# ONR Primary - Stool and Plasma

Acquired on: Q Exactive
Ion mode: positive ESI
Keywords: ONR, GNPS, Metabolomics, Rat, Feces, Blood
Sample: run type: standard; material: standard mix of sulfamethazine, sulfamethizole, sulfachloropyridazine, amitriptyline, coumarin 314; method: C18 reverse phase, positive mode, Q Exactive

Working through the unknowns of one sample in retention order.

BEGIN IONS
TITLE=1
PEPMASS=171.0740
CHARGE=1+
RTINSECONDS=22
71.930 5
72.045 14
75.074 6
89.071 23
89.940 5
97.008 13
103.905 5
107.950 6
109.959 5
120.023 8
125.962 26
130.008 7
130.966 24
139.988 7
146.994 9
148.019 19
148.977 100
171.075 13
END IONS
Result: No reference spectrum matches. No formula scored well.

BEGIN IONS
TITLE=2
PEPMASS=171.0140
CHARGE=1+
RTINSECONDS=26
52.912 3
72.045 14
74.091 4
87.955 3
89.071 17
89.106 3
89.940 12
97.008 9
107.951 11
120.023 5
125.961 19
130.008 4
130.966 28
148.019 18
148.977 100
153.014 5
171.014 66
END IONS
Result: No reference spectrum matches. No formula scored well.

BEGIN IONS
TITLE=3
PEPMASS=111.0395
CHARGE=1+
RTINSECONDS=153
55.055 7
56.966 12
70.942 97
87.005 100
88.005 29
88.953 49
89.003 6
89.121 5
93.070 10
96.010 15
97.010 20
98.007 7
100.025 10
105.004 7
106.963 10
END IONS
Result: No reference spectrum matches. No formula scored well.

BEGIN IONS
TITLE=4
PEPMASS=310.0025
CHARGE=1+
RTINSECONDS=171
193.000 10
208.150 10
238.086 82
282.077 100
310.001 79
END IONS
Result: Composition C10H10ClN3NaO3S+; not identified further. This ion alone may not settle the call.

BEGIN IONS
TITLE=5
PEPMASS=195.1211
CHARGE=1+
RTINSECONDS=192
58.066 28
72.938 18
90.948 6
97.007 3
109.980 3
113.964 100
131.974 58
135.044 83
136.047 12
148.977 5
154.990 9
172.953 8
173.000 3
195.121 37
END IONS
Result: Composition C11H16NO2+; not identified further. The selected precursor is its M+1 isotope peak.

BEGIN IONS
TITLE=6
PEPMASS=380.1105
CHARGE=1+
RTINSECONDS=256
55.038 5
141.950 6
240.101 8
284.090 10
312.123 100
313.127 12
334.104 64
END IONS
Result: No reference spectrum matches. Formula candidates: C19H19NNaO6+, score 0.29.

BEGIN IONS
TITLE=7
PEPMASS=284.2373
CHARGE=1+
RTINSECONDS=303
58.066 5 C3H8N+
67.055 3 C5H7+
95.086 5 C7H11+ (C13H19N lost)
109.102 6 C8H13+ (C12H17N lost)
117.070 40 C9H9+ (C11H21N lost)
118.074 3
129.070 4 C10H9+ (C10H21N lost)
143.085 29 C11H11+ (C9H19N lost)
144.090 3
151.188 3
157.101 10 C12H13+ (C8H17N lost)
167.138 3
171.117 7 C13H15+ (C7H15N lost)
183.117 4 C14H15+ (C6H15N lost)
185.133 4 C14H17+ (C6H13N lost)
197.133 9 C15H17+ (C5H13N lost)
240.236 3
284.237 100 precursor
END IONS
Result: C20H30N+; most likely C20H29N as [M+H]+. No structure assigned. Estimated probability 0.89.
Ranked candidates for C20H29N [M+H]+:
- CN(C)CCC=C1c2ccccc2CCC2CCCCC12 28%
- something else 72%

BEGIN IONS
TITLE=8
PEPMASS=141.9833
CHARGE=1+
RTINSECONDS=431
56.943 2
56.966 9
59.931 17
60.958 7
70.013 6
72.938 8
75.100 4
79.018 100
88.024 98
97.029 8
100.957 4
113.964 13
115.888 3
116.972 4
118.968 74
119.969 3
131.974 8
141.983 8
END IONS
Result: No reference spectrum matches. No formula scored well.
